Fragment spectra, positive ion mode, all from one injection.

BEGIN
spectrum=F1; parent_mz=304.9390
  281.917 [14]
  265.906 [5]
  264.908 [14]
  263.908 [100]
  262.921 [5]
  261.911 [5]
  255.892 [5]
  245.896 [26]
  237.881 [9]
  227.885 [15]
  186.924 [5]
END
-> Likely inorganic or metal-containing ion. Retention time: 0.0 min.

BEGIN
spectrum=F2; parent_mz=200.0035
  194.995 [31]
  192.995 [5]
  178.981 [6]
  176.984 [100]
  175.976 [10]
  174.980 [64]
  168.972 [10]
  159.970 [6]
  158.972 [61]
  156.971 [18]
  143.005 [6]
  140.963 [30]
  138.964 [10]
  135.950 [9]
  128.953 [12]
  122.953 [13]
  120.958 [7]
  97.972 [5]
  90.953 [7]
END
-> Likely inorganic or metal-containing ion. Retention time: 0.2 min.

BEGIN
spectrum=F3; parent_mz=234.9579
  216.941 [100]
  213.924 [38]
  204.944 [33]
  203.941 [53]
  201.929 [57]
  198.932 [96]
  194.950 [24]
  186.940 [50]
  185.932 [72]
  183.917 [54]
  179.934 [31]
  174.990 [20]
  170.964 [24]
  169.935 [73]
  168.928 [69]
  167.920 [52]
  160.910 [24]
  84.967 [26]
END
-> Likely inorganic or metal-containing ion. Retention time: 0.2 min.

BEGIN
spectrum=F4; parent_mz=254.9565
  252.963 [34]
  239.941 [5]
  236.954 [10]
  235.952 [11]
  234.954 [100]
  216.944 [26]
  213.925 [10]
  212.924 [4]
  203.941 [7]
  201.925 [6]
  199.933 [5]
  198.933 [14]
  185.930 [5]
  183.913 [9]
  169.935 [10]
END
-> Likely inorganic or metal-containing ion. Retention time: 0.2 min.

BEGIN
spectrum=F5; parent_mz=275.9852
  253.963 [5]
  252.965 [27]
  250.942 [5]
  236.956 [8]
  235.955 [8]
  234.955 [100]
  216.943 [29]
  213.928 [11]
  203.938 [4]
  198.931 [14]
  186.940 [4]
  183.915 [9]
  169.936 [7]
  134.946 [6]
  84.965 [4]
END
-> Likely inorganic or metal-containing ion. Retention time: 0.2 min.

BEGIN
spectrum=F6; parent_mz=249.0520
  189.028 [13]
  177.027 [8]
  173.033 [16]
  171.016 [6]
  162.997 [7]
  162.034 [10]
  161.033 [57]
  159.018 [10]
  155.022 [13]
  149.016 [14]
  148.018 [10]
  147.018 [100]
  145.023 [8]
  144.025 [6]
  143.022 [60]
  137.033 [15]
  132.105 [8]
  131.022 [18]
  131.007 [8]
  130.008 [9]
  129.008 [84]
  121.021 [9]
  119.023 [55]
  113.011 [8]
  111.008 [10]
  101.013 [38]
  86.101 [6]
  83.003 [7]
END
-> Reads as calcium adduct ion (CaC11H14N2Cl+). Retention time: 0.4 min.

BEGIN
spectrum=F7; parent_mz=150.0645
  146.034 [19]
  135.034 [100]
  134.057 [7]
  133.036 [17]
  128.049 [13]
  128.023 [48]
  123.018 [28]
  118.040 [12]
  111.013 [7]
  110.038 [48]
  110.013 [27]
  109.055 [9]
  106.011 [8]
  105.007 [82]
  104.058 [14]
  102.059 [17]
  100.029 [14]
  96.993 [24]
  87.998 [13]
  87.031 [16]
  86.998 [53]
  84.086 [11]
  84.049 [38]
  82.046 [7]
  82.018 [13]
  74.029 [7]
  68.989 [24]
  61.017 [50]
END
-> Neutral losses: C2H7N to 105.007, CH2O2 to 104.058. Formula: undetermined. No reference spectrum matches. Retention time: 0.4 min.

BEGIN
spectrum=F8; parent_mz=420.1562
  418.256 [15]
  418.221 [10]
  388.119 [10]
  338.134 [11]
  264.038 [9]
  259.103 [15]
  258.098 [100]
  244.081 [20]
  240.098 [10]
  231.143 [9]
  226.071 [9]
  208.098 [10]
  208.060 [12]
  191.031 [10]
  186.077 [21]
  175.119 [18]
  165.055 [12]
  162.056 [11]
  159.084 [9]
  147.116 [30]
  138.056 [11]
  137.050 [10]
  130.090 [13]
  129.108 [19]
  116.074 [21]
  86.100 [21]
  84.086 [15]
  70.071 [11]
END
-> Tentative formulas, best first: C21H24F2N3O2S+ (77% of fragment height). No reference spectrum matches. Retention time: 0.7 min.

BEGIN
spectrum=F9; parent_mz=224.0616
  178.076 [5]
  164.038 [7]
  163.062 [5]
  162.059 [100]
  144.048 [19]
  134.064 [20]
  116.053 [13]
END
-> Tentative formulas, best first: C7H14NO5S+ (77% of fragment height). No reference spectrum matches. Retention time: 0.9 min.

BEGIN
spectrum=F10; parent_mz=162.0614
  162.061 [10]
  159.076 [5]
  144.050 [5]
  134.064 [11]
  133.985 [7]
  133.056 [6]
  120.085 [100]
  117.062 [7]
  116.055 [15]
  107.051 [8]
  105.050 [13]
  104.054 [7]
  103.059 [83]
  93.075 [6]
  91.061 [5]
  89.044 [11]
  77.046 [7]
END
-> Ion C6H12NO2S+, likely [M+H]+ of C6H11NO2S; structure open. Much of the strong signal is not assigned to this ion. Retention time: 1.0 min.

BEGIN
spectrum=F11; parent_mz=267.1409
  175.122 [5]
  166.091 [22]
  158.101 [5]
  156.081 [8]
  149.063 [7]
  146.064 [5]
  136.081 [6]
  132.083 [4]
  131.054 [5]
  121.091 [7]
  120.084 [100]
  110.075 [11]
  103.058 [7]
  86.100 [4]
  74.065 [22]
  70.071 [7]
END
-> Tentative composition C18H19O2+. This spectrum alone may not be enough to confirm it. Much of the strong signal is not assigned to this ion. Retention time: 2.5 min.

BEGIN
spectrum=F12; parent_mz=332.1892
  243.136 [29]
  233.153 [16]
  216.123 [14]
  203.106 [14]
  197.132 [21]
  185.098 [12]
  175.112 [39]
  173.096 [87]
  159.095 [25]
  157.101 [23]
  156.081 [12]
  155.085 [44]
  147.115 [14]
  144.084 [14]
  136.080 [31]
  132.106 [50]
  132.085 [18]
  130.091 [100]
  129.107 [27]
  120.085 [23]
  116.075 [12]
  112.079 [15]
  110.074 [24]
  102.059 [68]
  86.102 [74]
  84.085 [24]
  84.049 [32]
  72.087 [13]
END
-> Tentative composition C19H26NO4+. This scan alone may not settle the call. Much of the strong signal is not assigned to this ion. Retention time: 2.6 min.

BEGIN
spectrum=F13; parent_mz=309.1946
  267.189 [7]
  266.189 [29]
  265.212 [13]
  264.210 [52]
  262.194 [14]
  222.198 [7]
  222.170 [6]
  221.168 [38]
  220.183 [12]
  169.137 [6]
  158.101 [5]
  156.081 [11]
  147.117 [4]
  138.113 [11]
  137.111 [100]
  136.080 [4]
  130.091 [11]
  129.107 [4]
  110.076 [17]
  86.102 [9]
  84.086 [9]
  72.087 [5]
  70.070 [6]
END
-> Tentative composition C15H25N4O3+. This scan alone may not settle the call. Retention time: 2.6 min.

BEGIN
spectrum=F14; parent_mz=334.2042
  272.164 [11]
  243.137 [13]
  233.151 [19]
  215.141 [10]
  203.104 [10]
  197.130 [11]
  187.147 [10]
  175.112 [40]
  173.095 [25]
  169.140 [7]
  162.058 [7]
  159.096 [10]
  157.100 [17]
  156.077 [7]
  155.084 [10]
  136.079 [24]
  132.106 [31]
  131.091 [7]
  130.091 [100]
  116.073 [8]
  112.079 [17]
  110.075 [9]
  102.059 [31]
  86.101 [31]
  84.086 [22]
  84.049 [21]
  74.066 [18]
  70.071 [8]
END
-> Tentative composition C16H32NO4S+. This spectrum alone may not be enough to confirm it. Much of the strong signal is not assigned to this ion. Retention time: 2.7 min.

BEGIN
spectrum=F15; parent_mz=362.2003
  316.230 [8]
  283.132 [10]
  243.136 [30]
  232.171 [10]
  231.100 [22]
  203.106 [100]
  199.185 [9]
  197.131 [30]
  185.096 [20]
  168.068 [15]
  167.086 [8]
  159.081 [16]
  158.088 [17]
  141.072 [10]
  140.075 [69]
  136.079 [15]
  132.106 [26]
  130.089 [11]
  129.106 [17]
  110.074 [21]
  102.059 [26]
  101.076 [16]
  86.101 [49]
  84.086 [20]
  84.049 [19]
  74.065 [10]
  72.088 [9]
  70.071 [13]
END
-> Formula: undetermined. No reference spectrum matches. Retention time: 2.7 min.

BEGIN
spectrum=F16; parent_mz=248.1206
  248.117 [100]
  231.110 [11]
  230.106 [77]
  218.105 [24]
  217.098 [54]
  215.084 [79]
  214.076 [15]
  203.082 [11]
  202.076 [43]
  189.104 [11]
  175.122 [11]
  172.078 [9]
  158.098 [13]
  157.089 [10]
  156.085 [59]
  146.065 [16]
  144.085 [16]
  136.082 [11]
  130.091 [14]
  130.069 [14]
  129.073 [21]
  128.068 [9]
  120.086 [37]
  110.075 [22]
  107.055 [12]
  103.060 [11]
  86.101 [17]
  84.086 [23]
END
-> Likely metal adduct ion. Retention time: 2.8 min.

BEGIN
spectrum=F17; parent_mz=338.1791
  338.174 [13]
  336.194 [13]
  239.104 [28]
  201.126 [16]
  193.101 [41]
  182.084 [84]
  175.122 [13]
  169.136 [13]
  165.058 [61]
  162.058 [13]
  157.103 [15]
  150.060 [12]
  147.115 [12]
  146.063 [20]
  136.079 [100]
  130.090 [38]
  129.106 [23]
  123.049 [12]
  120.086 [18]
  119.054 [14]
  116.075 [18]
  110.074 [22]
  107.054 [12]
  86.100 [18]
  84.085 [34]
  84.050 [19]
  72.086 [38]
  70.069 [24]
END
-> Formula: undetermined. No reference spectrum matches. Retention time: 2.8 min.

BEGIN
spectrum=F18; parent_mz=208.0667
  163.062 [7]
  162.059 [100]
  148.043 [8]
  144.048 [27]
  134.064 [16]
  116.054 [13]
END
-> Tentative composition C7H14NO4S+. This ion alone may not settle the call. Retention time: 2.8 min.
Annotated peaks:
- 116.054 C5H10NS+ (loss of C2H4O4)
- 134.064 C5H12NOS+ (loss of C2H2O3)
- 144.048 C6H10NOS+ (loss of CH2O2 + H2O)
- 148.043 C5H10NO2S+ (loss of C2H4O2)
- 162.059 C6H12NO2S+ (loss of CH2O2)

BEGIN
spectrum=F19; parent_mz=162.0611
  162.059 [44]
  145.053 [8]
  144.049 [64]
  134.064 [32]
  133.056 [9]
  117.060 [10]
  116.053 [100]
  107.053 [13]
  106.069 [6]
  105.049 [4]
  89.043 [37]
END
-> Ion C6H12NO2S+, likely [M+H]+ of C6H11NO2S; structure open. Retention time: 2.8 min.
Annotated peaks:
- 89.043 C4H9S+ (loss of C2H3NO2)
- 106.069 C4H12NS+ (loss of C2O2)
- 107.053 C4H11OS+ (loss of C2HNO)
- 116.053 C5H10NS+ (loss of CH2O2)
- 134.064 C5H12NOS+ (loss of CO)
- 144.049 C6H10NOS+ (loss of H2O)
- 162.059 C6H12NO2S+ (precursor)

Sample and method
Source: Mus musculus
Instrument: impact
Infection phase: post
Health: healthy
Time: day 3 post-infection
Extract: 50% methanol
Latitude and longitude as deposited: 32.84 N, 117.26 W
Method: LC-MS C18 positive ESI, maXis Impact
Material: feces
Treatment: uninfected control
